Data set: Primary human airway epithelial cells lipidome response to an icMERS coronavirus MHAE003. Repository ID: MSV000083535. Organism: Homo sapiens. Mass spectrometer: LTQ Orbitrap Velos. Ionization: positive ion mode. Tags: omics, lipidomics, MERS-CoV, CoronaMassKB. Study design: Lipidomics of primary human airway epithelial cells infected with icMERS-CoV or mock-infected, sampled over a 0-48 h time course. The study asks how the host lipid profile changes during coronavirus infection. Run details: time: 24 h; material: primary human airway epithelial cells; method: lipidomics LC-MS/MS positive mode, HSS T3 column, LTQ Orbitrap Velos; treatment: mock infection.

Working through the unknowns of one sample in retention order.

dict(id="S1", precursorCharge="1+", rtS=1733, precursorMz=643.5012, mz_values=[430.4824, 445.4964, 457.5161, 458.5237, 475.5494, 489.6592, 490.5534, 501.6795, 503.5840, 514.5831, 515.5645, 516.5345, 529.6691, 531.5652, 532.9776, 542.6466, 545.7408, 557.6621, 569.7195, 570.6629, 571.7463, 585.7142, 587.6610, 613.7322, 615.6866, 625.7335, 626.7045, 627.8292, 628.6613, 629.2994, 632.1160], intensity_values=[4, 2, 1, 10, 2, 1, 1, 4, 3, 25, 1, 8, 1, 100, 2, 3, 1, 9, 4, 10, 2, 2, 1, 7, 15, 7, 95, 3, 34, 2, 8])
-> Likely inorganic or metal-containing ion.

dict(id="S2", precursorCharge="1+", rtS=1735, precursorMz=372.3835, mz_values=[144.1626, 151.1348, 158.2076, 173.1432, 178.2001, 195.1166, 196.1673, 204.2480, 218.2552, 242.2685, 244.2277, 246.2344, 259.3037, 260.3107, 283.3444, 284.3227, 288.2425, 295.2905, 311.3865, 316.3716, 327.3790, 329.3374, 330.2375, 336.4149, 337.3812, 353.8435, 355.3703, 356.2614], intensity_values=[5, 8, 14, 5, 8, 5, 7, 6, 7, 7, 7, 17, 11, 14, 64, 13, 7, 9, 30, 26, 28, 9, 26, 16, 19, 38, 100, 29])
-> Tentative composition C23H50NO2+. Some main peaks are unassigned, so the spectrum may be mixed.

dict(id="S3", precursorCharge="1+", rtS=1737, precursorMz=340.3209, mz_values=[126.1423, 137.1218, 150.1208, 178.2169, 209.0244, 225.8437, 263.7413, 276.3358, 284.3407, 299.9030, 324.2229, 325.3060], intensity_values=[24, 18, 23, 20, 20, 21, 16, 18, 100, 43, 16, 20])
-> Tentative composition C21H42NO2+. A better scan would help confirm this. Some main peaks are unassigned, so the spectrum may be mixed.

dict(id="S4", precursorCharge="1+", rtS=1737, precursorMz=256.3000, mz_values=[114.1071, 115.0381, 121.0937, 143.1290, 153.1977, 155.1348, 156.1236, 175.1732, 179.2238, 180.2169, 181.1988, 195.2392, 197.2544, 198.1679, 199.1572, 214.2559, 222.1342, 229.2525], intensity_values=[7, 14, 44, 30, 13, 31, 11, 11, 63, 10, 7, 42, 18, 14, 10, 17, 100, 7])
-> Tentative composition C17H38N+. A better scan would help confirm this. Some main peaks are unassigned, so the spectrum may be mixed.

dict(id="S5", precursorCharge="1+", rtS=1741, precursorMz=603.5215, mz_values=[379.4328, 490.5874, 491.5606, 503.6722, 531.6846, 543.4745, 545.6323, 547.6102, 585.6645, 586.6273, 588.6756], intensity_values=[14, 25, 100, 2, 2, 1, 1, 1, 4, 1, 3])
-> Likely inorganic or metal-containing ion.

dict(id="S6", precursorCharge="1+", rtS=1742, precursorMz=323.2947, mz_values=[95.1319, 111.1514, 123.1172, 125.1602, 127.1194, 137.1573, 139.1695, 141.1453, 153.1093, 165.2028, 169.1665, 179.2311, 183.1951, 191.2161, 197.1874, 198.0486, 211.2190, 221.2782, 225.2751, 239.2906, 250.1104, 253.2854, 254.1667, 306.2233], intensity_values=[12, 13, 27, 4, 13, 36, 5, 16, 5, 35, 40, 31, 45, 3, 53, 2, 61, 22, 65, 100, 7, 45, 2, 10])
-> The ion is C21H39O2+. A better scan would help confirm this. Some main peaks are unassigned, so the spectrum may be mixed.

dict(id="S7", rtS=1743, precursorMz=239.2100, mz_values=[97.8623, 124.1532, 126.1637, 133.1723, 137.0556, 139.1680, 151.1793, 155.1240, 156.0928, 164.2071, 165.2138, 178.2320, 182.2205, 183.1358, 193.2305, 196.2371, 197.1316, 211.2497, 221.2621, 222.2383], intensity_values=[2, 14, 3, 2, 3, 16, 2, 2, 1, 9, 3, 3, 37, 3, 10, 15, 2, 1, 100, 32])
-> The ion is C14H27N2O+. A better scan would help confirm this. Some main peaks are unassigned, so the spectrum may be mixed.

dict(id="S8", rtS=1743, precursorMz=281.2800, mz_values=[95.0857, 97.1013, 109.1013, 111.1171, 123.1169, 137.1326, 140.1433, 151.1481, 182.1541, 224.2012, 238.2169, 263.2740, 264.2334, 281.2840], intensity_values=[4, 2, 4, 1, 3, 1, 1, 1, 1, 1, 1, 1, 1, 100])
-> No confident match or formula.

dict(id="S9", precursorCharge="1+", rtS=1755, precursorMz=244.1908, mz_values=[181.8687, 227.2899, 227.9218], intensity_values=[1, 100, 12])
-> Tentative composition C13H26NO3+. Some main peaks are unassigned, so the spectrum may be mixed.

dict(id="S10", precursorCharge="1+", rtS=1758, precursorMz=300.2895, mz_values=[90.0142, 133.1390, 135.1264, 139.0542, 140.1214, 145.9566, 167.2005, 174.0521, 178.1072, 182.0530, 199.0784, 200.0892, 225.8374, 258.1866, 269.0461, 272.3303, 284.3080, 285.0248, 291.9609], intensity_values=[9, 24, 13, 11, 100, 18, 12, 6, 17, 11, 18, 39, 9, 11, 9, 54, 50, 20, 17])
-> The ion is C18H38NO2+. Some main peaks are unassigned, so the spectrum may be mixed.

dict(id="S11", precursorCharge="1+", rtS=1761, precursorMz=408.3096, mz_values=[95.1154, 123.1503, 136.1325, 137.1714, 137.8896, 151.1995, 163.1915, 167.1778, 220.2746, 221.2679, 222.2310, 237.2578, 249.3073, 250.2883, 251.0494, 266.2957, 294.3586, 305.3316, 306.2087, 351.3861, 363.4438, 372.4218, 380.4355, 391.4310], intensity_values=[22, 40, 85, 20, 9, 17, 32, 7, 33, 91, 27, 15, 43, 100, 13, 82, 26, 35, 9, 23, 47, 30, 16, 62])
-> Tentative composition C24H42NO4+. A better scan would help confirm this.

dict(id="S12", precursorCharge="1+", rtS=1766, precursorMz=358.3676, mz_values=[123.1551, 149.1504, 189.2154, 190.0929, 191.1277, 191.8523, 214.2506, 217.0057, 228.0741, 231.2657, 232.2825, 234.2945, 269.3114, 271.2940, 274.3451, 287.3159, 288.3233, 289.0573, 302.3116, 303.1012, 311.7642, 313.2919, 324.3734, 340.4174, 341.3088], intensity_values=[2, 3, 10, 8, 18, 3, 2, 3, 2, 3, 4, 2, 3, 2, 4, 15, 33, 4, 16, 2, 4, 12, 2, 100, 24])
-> Tentative composition C22H48NO2+. Some main peaks are unassigned, so the spectrum may be mixed.

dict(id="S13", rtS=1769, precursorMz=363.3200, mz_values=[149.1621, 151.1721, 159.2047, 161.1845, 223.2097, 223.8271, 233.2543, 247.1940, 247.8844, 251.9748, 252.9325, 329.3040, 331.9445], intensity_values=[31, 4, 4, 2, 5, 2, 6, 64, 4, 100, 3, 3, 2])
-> Tentative composition C22H44NaO2+. This ion alone may not settle the call. Some main peaks are unassigned, so the spectrum may be mixed.

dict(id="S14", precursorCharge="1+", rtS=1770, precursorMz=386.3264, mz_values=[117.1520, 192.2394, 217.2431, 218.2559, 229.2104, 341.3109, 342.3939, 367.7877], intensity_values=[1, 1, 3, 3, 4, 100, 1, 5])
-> Tentative composition C22H44NO4+. A better scan would help confirm this. Some main peaks are unassigned, so the spectrum may be mixed.

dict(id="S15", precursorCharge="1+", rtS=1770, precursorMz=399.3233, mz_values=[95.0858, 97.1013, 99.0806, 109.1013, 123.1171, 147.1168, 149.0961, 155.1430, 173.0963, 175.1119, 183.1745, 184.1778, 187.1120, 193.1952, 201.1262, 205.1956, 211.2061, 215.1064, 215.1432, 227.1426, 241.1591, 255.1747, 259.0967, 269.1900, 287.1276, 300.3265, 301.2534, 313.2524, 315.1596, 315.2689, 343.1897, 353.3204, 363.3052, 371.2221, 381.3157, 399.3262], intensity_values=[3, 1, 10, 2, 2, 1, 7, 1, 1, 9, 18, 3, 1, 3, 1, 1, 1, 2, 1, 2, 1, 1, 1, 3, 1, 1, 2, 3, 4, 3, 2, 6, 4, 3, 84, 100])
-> Tentative composition C27H43O2+.
Annotated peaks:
- 99.0806: C6H11O+
- 149.0961: C10H13O+
- 175.1119: C12H15O+
- 183.1745: C12H23O+
- 353.3204: C26H41+
- 363.3052: C27H39+
- 381.3157: C27H41O+
- 399.3262: C27H43O2+ (precursor)
